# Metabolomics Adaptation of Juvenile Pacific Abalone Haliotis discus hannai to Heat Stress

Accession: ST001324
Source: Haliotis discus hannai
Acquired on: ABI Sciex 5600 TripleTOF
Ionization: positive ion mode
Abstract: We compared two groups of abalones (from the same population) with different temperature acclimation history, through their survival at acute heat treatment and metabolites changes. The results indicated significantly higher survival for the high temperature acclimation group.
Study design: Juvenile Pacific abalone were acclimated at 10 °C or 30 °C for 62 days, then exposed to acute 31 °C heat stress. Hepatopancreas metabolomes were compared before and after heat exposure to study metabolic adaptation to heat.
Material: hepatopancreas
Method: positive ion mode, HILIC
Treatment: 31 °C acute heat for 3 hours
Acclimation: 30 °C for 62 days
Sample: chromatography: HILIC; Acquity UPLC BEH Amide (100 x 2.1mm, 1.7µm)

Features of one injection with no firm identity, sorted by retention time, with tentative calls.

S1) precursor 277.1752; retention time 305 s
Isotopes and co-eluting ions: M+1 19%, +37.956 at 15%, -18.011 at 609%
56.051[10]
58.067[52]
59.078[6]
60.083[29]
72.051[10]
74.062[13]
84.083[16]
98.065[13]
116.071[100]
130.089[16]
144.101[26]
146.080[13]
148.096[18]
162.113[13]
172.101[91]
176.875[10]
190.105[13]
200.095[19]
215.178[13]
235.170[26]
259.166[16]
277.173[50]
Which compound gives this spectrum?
[M+NH4]+ of C12H21NO5; best candidate, uncertain: Celgosivir, CCCC(=O)OC1CN2CCC(O)C2C(O)C1O.
Candidates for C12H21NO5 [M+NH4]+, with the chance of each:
  Celgosivir, CCCC(=O)OC1CN2CCC(O)C2C(O)C1O 0.58
  other 0.42
Fragment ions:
  m/z 259.166 C12H23N2O4+ (loss of H2O)
  m/z 215.178 C11H23N2O2+ (loss of CH2O3)
  m/z 200.095 C9H14NO4+ (loss of C3H11NO)
  m/z 162.113 C7H16NO3+
  m/z 130.089 C6H12NO2+
  m/z 116.071 C5H10NO2+
  m/z 84.083 C5H10N+
  m/z 58.067 C3H8N+
  m/z 56.051 C3H6N+

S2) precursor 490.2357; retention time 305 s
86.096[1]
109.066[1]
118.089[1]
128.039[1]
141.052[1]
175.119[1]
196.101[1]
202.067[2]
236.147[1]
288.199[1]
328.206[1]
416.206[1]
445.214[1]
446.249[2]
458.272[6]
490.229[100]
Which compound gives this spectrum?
Neutral losses: CO2 to 446.249. Fragments with one fitting formula: 86.096 C5H12N+. Candidate ion formulas, none certain: C25H36N3O5S+ 0.11. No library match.

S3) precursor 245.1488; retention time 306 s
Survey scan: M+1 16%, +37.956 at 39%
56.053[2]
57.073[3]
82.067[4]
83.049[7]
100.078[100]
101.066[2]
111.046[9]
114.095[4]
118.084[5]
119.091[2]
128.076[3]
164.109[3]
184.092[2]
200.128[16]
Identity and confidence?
Best ion formula, uncertain: C11H21N2O4+. This spectrum alone may not be enough to confirm it. Much of the strong signal is not assigned to this ion.

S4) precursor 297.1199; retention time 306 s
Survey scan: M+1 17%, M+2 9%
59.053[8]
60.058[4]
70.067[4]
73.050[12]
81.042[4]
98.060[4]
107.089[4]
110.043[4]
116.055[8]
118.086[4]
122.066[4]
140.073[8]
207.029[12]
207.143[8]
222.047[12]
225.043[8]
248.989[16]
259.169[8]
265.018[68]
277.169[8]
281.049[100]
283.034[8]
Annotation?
Ion formula C12H22KN2O4+; adduct and structure open. Another ion of the same compound would help confirm this. Much of the strong signal is not assigned to this ion.

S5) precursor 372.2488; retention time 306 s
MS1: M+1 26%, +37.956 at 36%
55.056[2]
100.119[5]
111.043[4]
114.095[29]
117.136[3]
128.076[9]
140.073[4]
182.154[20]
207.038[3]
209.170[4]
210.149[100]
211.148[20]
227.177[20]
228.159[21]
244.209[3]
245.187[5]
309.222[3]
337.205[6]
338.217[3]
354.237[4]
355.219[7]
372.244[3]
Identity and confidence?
Best ion formula, uncertain: C18H34N3O5+.
Fragment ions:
  m/z 245.187 C12H25N2O3+
  m/z 227.177 C12H23N2O2+
  m/z 211.148 C16H19+
  m/z 210.149 C12H20NO2+
  m/z 182.154 C11H20NO+
  m/z 140.073 C7H10NO2+

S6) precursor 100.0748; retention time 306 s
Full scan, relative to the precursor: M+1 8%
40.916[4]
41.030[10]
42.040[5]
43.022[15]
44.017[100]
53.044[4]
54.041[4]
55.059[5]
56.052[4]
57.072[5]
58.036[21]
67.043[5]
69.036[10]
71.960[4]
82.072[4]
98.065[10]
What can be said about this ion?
Ion formula C5H10NO+; adduct and structure open. This scan alone may not settle the call. Much of the strong signal is not assigned to this ion.

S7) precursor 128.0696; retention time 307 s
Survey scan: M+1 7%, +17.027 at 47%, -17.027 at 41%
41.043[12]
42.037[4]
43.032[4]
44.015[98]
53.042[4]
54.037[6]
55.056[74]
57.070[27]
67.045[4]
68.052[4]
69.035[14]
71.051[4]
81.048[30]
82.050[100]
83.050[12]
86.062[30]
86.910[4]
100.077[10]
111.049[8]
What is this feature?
Best ion formula, uncertain: C6H10NO2+. This scan alone may not settle the call. Much of the strong signal is not assigned to this ion.

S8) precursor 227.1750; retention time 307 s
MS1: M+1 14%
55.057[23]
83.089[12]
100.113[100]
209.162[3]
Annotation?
Fragments with one fitting formula: 100.113 C6H14N+. Candidate ion formulas, none certain: C12H23N2O2+ 0.74. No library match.
